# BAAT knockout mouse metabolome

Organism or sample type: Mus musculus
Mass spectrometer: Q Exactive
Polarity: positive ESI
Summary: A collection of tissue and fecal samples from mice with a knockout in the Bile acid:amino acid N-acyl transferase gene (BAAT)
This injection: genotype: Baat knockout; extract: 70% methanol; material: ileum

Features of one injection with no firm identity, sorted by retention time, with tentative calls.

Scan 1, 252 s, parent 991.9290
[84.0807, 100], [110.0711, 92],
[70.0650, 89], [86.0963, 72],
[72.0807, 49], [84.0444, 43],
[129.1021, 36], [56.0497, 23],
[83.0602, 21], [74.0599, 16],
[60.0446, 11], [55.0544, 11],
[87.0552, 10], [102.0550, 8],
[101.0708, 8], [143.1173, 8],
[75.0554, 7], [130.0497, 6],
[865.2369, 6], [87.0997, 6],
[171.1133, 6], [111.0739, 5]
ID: By mass alone: 130.0497 C5H8NO3+, 129.1021 C6H13N2O+, 110.0711 C5H8N3+, 102.0550 C4H8NO2+, 101.0708 C4H9N2O+, 87.0552 C3H7N2O+, 86.0963 C5H12N+, 84.0807 C5H10N+, 84.0444 C4H6NO+, 83.0602 C4H7N2+, 75.0554 C2H7N2O+, 74.0599 C3H8NO+, 72.0807 C4H10N+, 70.0650 C4H8N+, 60.0446 C2H6NO+, 56.0497 C3H6N+, 55.0544 C4H7+. Often a marker: 110.0711 (histidine immonium), 86.0963 (leucine or isoleucine immonium), 84.0807 (lysine or pipecolate immonium); isomers are possible.

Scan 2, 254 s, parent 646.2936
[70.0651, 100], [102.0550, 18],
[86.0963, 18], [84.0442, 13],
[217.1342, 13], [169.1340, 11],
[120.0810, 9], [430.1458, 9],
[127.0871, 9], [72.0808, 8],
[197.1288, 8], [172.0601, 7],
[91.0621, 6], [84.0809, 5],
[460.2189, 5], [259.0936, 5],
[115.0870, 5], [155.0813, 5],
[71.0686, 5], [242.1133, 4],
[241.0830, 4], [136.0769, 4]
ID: By mass alone: 169.1340 C9H17N2O+, 127.0871 C6H11N2O+, 120.0810 C8H10N+, 102.0550 C4H8NO2+, 86.0963 C5H12N+, 84.0809 C5H10N+, 84.0442 C4H6NO+, 72.0808 C4H10N+, 70.0651 C4H8N+. Often a marker: 86.0963 (leucine or isoleucine immonium), 70.0651 (proline immonium); isomers are possible.

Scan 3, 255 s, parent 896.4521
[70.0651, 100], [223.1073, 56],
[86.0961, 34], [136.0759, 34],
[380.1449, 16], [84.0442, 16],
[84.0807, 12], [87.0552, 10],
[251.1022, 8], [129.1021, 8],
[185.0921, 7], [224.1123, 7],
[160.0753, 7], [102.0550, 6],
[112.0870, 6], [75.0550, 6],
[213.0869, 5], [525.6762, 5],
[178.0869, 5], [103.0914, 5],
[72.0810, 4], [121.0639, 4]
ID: By mass alone: 136.0759 C8H10NO+, 129.1021 C6H13N2O+, 112.0870 C5H10N3+, 102.0550 C4H8NO2+, 87.0552 C3H7N2O+, 86.0961 C5H12N+, 84.0807 C5H10N+, 84.0442 C4H6NO+, 75.0550 C2H7N2O+, 70.0651 C4H8N+. Often a marker: 136.0759 (tyrosine immonium), 86.0961 (leucine or isoleucine immonium), 84.0442 (glutamate or glutamine fragment); isomers are possible.

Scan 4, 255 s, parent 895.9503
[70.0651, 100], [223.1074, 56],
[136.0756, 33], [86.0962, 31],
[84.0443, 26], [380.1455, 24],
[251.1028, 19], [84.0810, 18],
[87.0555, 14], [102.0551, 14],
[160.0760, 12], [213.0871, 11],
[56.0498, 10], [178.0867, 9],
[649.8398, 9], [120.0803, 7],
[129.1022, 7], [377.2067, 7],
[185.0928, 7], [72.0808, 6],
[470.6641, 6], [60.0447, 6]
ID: By mass alone: 136.0756 C8H10NO+, 129.1022 C6H13N2O+, 120.0803 C8H10N+, 102.0551 C4H8NO2+, 87.0555 C3H7N2O+, 86.0962 C5H12N+, 84.0810 C5H10N+, 84.0443 C4H6NO+, 72.0808 C4H10N+, 70.0651 C4H8N+, 60.0447 C2H6NO+, 56.0498 C3H6N+. Often a marker: 136.0756 (tyrosine immonium), 86.0962 (leucine or isoleucine immonium), 84.0810 (lysine or pipecolate immonium); isomers are possible.

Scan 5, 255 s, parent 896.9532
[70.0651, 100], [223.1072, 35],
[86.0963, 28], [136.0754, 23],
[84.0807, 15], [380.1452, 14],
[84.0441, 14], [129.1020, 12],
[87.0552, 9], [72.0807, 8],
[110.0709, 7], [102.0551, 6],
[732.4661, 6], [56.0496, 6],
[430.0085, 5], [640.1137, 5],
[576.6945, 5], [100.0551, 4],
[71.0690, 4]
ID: By mass alone: 136.0754 C8H10NO+, 129.1020 C6H13N2O+, 110.0709 C5H8N3+, 102.0551 C4H8NO2+, 87.0552 C3H7N2O+, 86.0963 C5H12N+, 84.0807 C5H10N+, 84.0441 C4H6NO+, 72.0807 C4H10N+, 70.0651 C4H8N+, 56.0496 C3H6N+. Often a marker: 136.0754 (tyrosine immonium), 86.0963 (leucine or isoleucine immonium), 84.0807 (lysine or pipecolate immonium); isomers are possible.

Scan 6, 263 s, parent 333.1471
[333.1473, 100] C14H25N2O5S+ precursor, [212.1103, 28] C11H18NOS+,
[230.1201, 19] C11H20NO2S+, [97.0105, 17] C5H5S+,
[259.1891, 16], [86.0057, 16] C3H4NS+,
[298.1102, 13] C14H20NO4S+ (loss of H2O + NH3), [93.0696, 13] C7H9+,
[154.1223, 11] C9H16NO+, [203.1274, 11] C10H19O4+,
[109.1008, 11] C8H13+, [139.1115, 10] C9H15O+,
[137.0959, 10] C9H13O+, [69.0698, 10] C5H9+,
[230.1402, 9] C14H18N2O+•, [121.1011, 9] C9H13+,
[95.0856, 9] C7H11+, [56.0498, 8] C3H6N+,
[67.0543, 8] C5H7+, [116.0163, 8] C4H6NOS+,
[240.1053, 7] C12H18NO2S+ (loss of C2H7NO3), [119.0852, 7] C9H11+
ID: Ion C14H25N2O5S+, likely [M+H]+ of C14H24N2O5S; structure open. A better scan would help confirm this. Estimated probability 0.83.
Candidates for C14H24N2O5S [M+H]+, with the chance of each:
- O=C(O)CCCCCCCC1NC(C(=O)NCC(=O)O)CS1 (in silico) 0.13
- other 0.87

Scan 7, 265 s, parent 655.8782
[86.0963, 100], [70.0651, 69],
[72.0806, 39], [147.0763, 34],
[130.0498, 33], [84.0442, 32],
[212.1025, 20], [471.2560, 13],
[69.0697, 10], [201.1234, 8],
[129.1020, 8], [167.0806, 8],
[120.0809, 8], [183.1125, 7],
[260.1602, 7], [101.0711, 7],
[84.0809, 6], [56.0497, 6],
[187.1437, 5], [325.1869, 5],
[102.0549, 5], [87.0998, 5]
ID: By mass alone: 147.0763 C5H11N2O3+, 130.0498 C5H8NO3+, 129.1020 C6H13N2O+, 120.0809 C8H10N+, 102.0549 C4H8NO2+, 101.0711 C4H9N2O+, 86.0963 C5H12N+, 84.0809 C5H10N+, 84.0442 C4H6NO+, 72.0806 C4H10N+, 70.0651 C4H8N+, 69.0697 C5H9+, 56.0497 C3H6N+. Often a marker: 86.0963 (leucine or isoleucine immonium), 84.0442 (glutamate or glutamine fragment), 70.0651 (proline immonium); isomers are possible.

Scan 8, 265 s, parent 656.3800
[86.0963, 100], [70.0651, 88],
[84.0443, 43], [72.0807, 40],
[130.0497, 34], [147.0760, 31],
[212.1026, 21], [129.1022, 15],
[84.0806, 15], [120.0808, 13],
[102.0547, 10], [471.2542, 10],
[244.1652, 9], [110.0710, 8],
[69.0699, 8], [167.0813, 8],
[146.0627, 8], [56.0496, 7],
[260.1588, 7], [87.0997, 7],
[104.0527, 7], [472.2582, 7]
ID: Ion C29H51N8O9+, likely [M+H]+ of C29H50N8O9; structure open. Class: Polypeptides. The selected precursor is its M+1 isotope peak. Estimated probability 0.83.

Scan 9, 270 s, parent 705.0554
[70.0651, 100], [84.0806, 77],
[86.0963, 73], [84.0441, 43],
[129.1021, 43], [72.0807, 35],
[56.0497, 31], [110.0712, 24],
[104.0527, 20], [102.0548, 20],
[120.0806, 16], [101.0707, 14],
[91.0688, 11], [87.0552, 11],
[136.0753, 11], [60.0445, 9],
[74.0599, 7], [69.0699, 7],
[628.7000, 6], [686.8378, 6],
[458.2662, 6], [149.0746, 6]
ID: By mass alone: 136.0753 C8H10NO+, 129.1021 C6H13N2O+, 120.0806 C8H10N+, 110.0712 C5H8N3+, 102.0548 C4H8NO2+, 101.0707 C4H9N2O+, 87.0552 C3H7N2O+, 86.0963 C5H12N+, 84.0806 C5H10N+, 84.0441 C4H6NO+, 74.0599 C3H8NO+, 72.0807 C4H10N+, 70.0651 C4H8N+, 69.0699 C5H9+, 60.0445 C2H6NO+, 56.0497 C3H6N+. Often a marker: 120.0806 (phenylalanine immonium), 110.0712 (histidine immonium), 86.0963 (leucine or isoleucine immonium); isomers are possible.

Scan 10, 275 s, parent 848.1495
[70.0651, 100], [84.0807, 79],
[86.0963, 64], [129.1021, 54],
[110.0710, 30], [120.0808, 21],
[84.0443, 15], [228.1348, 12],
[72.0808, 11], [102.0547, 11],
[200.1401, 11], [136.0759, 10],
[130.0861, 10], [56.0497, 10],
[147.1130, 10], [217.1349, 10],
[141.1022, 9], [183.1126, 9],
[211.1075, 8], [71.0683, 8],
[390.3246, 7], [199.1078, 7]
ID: By mass alone: 147.1130 C6H15N2O2+, 141.1022 C7H13N2O+, 136.0759 C8H10NO+, 130.0861 C6H12NO2+, 129.1021 C6H13N2O+, 120.0808 C8H10N+, 110.0710 C5H8N3+, 102.0547 C4H8NO2+, 86.0963 C5H12N+, 84.0807 C5H10N+, 84.0443 C4H6NO+, 72.0808 C4H10N+, 70.0651 C4H8N+, 56.0497 C3H6N+. Often a marker: 120.0808 (phenylalanine immonium), 110.0710 (histidine immonium), 86.0963 (leucine or isoleucine immonium); isomers are possible.

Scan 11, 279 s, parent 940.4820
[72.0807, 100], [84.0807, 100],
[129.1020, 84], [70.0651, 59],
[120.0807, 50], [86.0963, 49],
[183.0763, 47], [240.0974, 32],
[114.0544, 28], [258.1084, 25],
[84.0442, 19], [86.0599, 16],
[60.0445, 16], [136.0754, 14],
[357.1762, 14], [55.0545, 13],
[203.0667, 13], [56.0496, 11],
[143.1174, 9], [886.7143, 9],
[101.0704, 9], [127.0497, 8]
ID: By mass alone: 143.1174 C7H15N2O+, 136.0754 C8H10NO+, 129.1020 C6H13N2O+, 127.0497 C5H7N2O2+, 120.0807 C8H10N+, 114.0544 C5H8NO2+, 101.0704 C4H9N2O+, 86.0963 C5H12N+, 86.0599 C4H8NO+, 84.0807 C5H10N+, 84.0442 C4H6NO+, 72.0807 C4H10N+, 70.0651 C4H8N+, 60.0445 C2H6NO+, 56.0496 C3H6N+, 55.0545 C4H7+. Often a marker: 120.0807 (phenylalanine immonium), 86.0963 (leucine or isoleucine immonium), 84.0807 (lysine or pipecolate immonium); isomers are possible.

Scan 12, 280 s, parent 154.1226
[72.0443, 100] C3H6NO+ (loss of C6H10), [154.1225, 76] C9H16NO+ precursor,
[83.0854, 20] C6H11+ (loss of C3H5NO), [55.0544, 19] C4H7+ (loss of C5H9NO),
[136.1118, 13] C9H14N+ (loss of H2O)
ID: Ion C9H16NO+, likely [M+H]+ of C9H15NO; structure open. Estimated probability 0.79.
Candidates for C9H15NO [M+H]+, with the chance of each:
- 3-(cyclohexylamino)prop-2-enal, O=CC=CNC1CCCCC1 0.13
- N-cyclohexylprop-2-enamide, C=CC(=O)NC1CCCCC1 0.07
- other 0.80

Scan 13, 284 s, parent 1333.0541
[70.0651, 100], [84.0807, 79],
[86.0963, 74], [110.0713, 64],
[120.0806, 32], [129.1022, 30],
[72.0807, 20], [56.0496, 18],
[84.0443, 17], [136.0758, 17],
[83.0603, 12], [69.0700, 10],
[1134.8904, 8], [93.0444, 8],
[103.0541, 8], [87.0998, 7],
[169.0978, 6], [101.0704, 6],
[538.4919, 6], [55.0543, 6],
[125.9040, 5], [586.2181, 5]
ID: By mass alone: 136.0758 C8H10NO+, 129.1022 C6H13N2O+, 120.0806 C8H10N+, 110.0713 C5H8N3+, 103.0541 C8H7+, 101.0704 C4H9N2O+, 93.0444 C5H5N2+, 86.0963 C5H12N+, 84.0807 C5H10N+, 84.0443 C4H6NO+, 83.0603 C4H7N2+, 72.0807 C4H10N+, 70.0651 C4H8N+, 69.0700 C5H9+, 56.0496 C3H6N+, 55.0543 C4H7+. Often a marker: 136.0758 (tyrosine immonium), 120.0806 (phenylalanine immonium), 110.0713 (histidine immonium); isomers are possible.

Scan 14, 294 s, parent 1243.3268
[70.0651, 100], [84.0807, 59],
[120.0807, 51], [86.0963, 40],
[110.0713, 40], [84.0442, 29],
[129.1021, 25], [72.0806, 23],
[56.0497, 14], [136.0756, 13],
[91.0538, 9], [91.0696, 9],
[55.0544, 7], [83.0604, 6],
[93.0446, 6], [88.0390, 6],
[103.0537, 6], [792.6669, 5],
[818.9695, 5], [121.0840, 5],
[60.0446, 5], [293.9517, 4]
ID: By mass alone: 136.0756 C8H10NO+, 129.1021 C6H13N2O+, 120.0807 C8H10N+, 110.0713 C5H8N3+, 103.0537 C8H7+, 93.0446 C5H5N2+, 91.0538 C7H7+, 88.0390 C3H6NO2+, 86.0963 C5H12N+, 84.0807 C5H10N+, 84.0442 C4H6NO+, 83.0604 C4H7N2+, 72.0806 C4H10N+, 70.0651 C4H8N+, 56.0497 C3H6N+, 55.0544 C4H7+. Often a marker: 120.0807 (phenylalanine immonium), 110.0713 (histidine immonium), 86.0963 (leucine or isoleucine immonium); isomers are possible.

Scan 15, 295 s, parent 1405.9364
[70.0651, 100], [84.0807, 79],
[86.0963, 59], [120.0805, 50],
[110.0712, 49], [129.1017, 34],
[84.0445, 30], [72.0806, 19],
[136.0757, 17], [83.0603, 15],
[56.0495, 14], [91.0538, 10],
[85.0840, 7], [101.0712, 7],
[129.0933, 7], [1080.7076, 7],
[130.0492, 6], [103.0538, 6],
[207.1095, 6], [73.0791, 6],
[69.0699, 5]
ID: By mass alone: 136.0757 C8H10NO+, 130.0492 C5H8NO3+, 120.0805 C8H10N+, 110.0712 C5H8N3+, 103.0538 C8H7+, 101.0712 C4H9N2O+, 91.0538 C7H7+, 86.0963 C5H12N+, 84.0807 C5H10N+, 84.0445 C4H6NO+, 83.0603 C4H7N2+, 72.0806 C4H10N+, 70.0651 C4H8N+, 69.0699 C5H9+, 56.0495 C3H6N+. Often a marker: 136.0757 (tyrosine immonium), 120.0805 (phenylalanine immonium), 110.0712 (histidine immonium); isomers are possible.

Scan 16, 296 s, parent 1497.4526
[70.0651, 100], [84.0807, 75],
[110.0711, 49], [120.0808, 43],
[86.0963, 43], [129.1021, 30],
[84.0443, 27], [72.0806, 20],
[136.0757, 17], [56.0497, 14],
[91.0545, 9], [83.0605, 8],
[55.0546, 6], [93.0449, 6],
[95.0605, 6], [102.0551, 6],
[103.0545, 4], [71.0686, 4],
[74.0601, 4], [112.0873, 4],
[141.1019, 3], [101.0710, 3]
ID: By mass alone: 136.0757 C8H10NO+, 129.1021 C6H13N2O+, 120.0808 C8H10N+, 110.0711 C5H8N3+, 102.0551 C4H8NO2+, 95.0605 C5H7N2+, 93.0449 C5H5N2+, 91.0545 C7H7+, 86.0963 C5H12N+, 84.0807 C5H10N+, 84.0443 C4H6NO+, 83.0605 C4H7N2+, 72.0806 C4H10N+, 70.0651 C4H8N+, 56.0497 C3H6N+, 55.0546 C4H7+. Often a marker: 136.0757 (tyrosine immonium), 120.0808 (phenylalanine immonium), 110.0711 (histidine immonium); isomers are possible.

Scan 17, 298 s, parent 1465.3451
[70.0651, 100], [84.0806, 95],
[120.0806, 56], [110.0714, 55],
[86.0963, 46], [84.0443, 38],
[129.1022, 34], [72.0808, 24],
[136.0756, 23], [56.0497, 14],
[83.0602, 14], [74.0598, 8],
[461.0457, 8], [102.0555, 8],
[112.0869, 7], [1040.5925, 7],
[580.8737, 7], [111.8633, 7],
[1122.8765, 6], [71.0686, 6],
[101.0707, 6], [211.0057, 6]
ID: By mass alone: 136.0756 C8H10NO+, 129.1022 C6H13N2O+, 120.0806 C8H10N+, 112.0869 C5H10N3+, 110.0714 C5H8N3+, 102.0555 C4H8NO2+, 101.0707 C4H9N2O+, 86.0963 C5H12N+, 84.0806 C5H10N+, 84.0443 C4H6NO+, 83.0602 C4H7N2+, 74.0598 C3H8NO+, 72.0808 C4H10N+, 70.0651 C4H8N+, 56.0497 C3H6N+. Often a marker: 136.0756 (tyrosine immonium), 120.0806 (phenylalanine immonium), 110.0714 (histidine immonium); isomers are possible.

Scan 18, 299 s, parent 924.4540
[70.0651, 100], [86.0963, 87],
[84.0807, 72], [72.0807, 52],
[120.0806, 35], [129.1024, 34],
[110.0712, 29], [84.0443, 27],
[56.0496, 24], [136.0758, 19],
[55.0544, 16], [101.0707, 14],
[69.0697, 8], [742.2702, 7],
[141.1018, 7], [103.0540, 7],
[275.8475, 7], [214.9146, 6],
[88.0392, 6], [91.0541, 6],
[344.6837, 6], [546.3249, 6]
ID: By mass alone: 141.1018 C7H13N2O+, 136.0758 C8H10NO+, 129.1024 C6H13N2O+, 120.0806 C8H10N+, 110.0712 C5H8N3+, 103.0540 C8H7+, 101.0707 C4H9N2O+, 91.0541 C7H7+, 88.0392 C3H6NO2+, 86.0963 C5H12N+, 84.0807 C5H10N+, 84.0443 C4H6NO+, 72.0807 C4H10N+, 70.0651 C4H8N+, 69.0697 C5H9+, 56.0496 C3H6N+, 55.0544 C4H7+. Often a marker: 136.0758 (tyrosine immonium), 120.0806 (phenylalanine immonium), 110.0712 (histidine immonium); isomers are possible.

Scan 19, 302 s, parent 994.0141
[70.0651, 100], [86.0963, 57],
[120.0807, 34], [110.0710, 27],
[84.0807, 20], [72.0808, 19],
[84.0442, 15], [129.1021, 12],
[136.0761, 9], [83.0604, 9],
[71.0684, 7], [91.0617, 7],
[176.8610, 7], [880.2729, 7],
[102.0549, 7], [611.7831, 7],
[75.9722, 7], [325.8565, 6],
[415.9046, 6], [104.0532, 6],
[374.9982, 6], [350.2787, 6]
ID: By mass alone: 136.0761 C8H10NO+, 129.1021 C6H13N2O+, 120.0807 C8H10N+, 110.0710 C5H8N3+, 102.0549 C4H8NO2+, 86.0963 C5H12N+, 84.0807 C5H10N+, 84.0442 C4H6NO+, 83.0604 C4H7N2+, 72.0808 C4H10N+, 70.0651 C4H8N+. Often a marker: 120.0807 (phenylalanine immonium), 110.0710 (histidine immonium), 86.0963 (leucine or isoleucine immonium); isomers are possible.

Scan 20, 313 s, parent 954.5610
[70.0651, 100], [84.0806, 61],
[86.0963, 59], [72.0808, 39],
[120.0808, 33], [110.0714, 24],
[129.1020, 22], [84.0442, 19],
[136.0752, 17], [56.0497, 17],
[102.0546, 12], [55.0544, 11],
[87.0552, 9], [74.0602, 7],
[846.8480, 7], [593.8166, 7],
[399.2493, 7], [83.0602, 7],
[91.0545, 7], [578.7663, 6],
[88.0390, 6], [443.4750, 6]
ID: By mass alone: 129.1020 C6H13N2O+, 120.0808 C8H10N+, 110.0714 C5H8N3+, 102.0546 C4H8NO2+, 91.0545 C7H7+, 88.0390 C3H6NO2+, 87.0552 C3H7N2O+, 86.0963 C5H12N+, 84.0806 C5H10N+, 84.0442 C4H6NO+, 83.0602 C4H7N2+, 74.0602 C3H8NO+, 72.0808 C4H10N+, 70.0651 C4H8N+, 56.0497 C3H6N+, 55.0544 C4H7+. Often a marker: 120.0808 (phenylalanine immonium), 110.0714 (histidine immonium), 86.0963 (leucine or isoleucine immonium); isomers are possible.

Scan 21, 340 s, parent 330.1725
[330.1725, 100] C16H28NO4S+ precursor, [81.0697, 22] C6H9+,
[56.0496, 14] C3H6N+, [67.0542, 13] C5H7+,
[93.0698, 12] C7H9+, [132.0107, 10] C4H6NO2S+,
[58.9952, 10] C2H3S+, [86.0061, 10] C3H4NS+,
[91.0540, 10] C7H7+, [194.1535, 9] C12H20NO+,
[79.0541, 8] C6H7+, [147.1171, 8] C11H15+,
[298.1486, 8], [107.0858, 7] C8H11+,
[209.0992, 7] C12H17OS+, [76.0213, 7] C2H6NS+,
[133.1006, 7] C10H13+, [88.0394, 6] C3H6NO2+,
[171.9112, 6], [270.1527, 6] C14H24NO2S+ (loss of C2H4O2),
[63.0575, 5]
ID: Ion C16H28NO4S+, likely [M+H]+ of C16H27NO4S; structure open. Estimated probability 0.79.

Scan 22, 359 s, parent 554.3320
[343.2627, 100] C23H35O2+, [141.0181, 84] C6H5O4+,
[501.2835, 40] C29H41O7+ (loss of 2 H2O + NH3), [325.2539, 19],
[121.1014, 18] C9H13+, [81.0699, 18] C6H9+,
[147.1173, 14] C11H15+, [201.1640, 14] C15H21+,
[105.0700, 13] C8H9+, [337.2768, 12] C24H35N+•,
[119.0858, 12] C9H11+, [93.0700, 9] C7H9+,
[307.2403, 9], [161.1330, 8] C12H17+,
[95.0854, 8] C7H11+, [83.0853, 8] C6H11+,
[107.0854, 8] C8H11+
ID: Ion C29H48NO9+, likely [M+NH4]+ of C29H44O9; structure open. Class: Steroids and steroid derivatives. Estimated probability 0.76.
